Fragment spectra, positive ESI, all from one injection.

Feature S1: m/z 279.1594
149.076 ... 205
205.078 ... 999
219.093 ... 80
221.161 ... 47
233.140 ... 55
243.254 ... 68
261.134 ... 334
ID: Composition C16H23O4+; not identified further. This scan alone may not settle the call. Some main peaks are unassigned, so the spectrum may be mixed. RT = 0.3 min

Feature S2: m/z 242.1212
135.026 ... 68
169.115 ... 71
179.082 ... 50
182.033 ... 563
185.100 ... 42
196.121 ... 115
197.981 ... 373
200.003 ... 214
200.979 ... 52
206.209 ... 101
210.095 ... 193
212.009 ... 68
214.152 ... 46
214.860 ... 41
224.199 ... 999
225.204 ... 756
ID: Ion formula probably C12H20NO2S+. This scan alone may not settle the call. Some main peaks are unassigned, so the spectrum may be mixed. RT = 0.4 min

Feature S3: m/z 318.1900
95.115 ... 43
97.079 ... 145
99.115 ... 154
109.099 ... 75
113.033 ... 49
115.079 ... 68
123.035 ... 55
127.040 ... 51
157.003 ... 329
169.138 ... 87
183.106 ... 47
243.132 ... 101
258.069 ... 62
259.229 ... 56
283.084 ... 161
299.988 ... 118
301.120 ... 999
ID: Composition C15H28NO6+; not identified further. This scan alone may not settle the call. Some main peaks are unassigned, so the spectrum may be mixed. RT = 0.4 min

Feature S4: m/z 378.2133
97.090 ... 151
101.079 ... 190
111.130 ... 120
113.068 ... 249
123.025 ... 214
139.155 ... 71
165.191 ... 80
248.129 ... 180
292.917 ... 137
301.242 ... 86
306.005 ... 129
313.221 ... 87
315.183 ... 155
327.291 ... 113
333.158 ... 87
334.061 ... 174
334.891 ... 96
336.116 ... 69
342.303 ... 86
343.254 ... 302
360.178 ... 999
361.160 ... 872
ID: Ion formula probably C17H32NO8+. This scan alone may not settle the call. RT = 0.6 min

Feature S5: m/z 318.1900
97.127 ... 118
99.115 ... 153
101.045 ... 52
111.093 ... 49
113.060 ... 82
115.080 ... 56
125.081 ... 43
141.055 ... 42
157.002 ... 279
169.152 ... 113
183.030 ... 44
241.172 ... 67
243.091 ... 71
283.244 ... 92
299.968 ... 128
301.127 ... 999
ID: Composition C15H28NO6+; not identified further. This scan alone may not settle the call. Some main peaks are unassigned, so the spectrum may be mixed. RT = 0.8 min

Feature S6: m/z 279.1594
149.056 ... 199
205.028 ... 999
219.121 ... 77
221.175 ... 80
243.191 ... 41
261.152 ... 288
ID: Composition C16H23O4+; not identified further. This scan alone may not settle the call. Some main peaks are unassigned, so the spectrum may be mixed. RT = 1.1 min

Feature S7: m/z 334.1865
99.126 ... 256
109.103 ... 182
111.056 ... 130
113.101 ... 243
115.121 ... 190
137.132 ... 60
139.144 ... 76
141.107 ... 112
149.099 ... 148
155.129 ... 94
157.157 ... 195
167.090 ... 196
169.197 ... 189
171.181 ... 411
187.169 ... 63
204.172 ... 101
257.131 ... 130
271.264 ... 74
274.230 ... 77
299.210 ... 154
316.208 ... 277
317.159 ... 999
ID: Precursor loses NH3 to 317.159. Low-mass fragments fit 155.129 C7H15N4+, 137.132 C10H17+, 111.056 C5H7N2O+. RT = 1.5 min

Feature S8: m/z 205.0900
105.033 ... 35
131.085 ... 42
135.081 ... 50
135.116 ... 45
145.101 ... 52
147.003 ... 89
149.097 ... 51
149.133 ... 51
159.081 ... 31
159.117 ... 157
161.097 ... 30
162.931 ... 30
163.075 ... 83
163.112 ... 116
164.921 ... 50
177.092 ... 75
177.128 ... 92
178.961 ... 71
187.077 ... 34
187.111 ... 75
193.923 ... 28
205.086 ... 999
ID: Low-mass fragments fit 131.085 C10H11+. RT = 1.5 min

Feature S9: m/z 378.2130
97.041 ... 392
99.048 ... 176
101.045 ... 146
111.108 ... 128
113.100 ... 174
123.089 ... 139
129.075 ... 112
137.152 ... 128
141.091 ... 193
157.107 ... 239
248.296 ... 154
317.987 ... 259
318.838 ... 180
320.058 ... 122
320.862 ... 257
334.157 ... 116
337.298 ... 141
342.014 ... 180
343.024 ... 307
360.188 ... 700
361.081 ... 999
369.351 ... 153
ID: Ion formula probably C18H28N5O4+. This scan alone may not settle the call. Some main peaks are unassigned, so the spectrum may be mixed. RT = 1.8 min

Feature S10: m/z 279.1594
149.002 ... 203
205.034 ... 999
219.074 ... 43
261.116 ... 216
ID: Composition C16H23O4+; not identified further. This scan alone may not settle the call. Some main peaks are unassigned, so the spectrum may be mixed. RT = 1.9 min

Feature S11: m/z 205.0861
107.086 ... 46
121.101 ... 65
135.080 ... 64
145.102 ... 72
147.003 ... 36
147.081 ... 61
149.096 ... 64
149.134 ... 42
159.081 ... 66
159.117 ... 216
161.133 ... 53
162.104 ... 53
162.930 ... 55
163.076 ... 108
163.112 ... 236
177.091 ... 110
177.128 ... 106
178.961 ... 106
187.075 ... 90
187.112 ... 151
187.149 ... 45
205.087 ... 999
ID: Ion formula probably C12H13O3+. RT = 1.9 min

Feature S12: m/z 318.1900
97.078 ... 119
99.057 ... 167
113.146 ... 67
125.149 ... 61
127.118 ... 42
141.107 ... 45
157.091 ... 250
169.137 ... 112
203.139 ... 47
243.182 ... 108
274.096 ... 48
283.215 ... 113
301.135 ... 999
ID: Composition C15H28NO6+; not identified further. This scan alone may not settle the call. Some main peaks are unassigned, so the spectrum may be mixed. RT = 2.0 min

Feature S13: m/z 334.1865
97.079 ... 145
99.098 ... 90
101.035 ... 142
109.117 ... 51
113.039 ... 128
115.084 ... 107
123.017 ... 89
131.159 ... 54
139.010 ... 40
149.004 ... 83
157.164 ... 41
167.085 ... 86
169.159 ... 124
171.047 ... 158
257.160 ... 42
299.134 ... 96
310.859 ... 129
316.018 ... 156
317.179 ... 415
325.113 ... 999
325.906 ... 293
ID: Composition C15H28NO7+; not identified further. This scan alone may not settle the call. Some main peaks are unassigned, so the spectrum may be mixed. RT = 2.1 min

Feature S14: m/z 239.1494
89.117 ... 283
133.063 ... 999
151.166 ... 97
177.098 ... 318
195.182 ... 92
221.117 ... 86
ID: Composition C10H23O6+; not identified further. This scan alone may not settle the call. Some main peaks are unassigned, so the spectrum may be mixed. RT = 2.4 min

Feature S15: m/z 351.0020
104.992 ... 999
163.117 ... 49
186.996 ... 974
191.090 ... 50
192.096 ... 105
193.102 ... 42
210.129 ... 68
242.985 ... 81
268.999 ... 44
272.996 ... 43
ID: Probably not a sample metabolite as such: salt cluster ion, C8H12O8Na5+. Estimated probability 0.97. RT = 2.6 min

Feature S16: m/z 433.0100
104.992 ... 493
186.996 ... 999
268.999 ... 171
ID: Probably not a sample metabolite as such: salt cluster ion, C10H15O10Na6+. Estimated probability 0.87. RT = 2.6 min

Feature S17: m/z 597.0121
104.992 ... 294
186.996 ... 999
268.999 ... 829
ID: Probably not a sample metabolite as such: salt cluster ion, C14H21O14Na8+. Estimated probability 0.94. RT = 2.6 min

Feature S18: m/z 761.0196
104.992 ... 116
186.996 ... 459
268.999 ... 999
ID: Probably not a sample metabolite as such: salt cluster ion, C18H27O18Na10+. Estimated probability 0.85. RT = 2.7 min

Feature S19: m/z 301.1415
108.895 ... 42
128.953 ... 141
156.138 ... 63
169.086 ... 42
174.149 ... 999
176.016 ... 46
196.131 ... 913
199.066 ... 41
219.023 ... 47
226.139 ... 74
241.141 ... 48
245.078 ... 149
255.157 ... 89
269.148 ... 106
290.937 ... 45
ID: Composition C16H22NaO4+; not identified further. This ion alone may not settle the call. RT = 2.8 min

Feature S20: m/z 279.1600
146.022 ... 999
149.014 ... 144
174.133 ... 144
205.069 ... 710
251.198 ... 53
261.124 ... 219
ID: Ion formula probably C16H23O4+. This scan alone may not settle the call. Some main peaks are unassigned, so the spectrum may be mixed. RT = 2.9 min

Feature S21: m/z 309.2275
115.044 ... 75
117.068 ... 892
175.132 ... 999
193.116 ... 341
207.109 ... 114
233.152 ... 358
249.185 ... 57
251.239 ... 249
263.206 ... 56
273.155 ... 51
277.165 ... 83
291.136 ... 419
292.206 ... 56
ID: Ion formula probably C15H33O6+. This scan alone may not settle the call. Some main peaks are unassigned, so the spectrum may be mixed. RT = 3.0 min

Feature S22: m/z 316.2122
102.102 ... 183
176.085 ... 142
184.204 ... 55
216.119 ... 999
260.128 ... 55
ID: Composition C16H30NO5+; not identified further. This scan alone may not settle the call. Some main peaks are unassigned, so the spectrum may be mixed. RT = 3.1 min

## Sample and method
Source: Homo sapiens
MS platform: LTQ Velos ETD
Sample metadata: material: cerebrospinal fluid; clinical group: reference population, no known metabolic disease; method: LC-MS/MS lipidomics, positive mode
Project: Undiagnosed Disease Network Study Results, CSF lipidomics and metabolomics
Keywords: metabolomics, lipidomics, rare disease, cerebrospinal fluid, undiagnosed diseases
Accession: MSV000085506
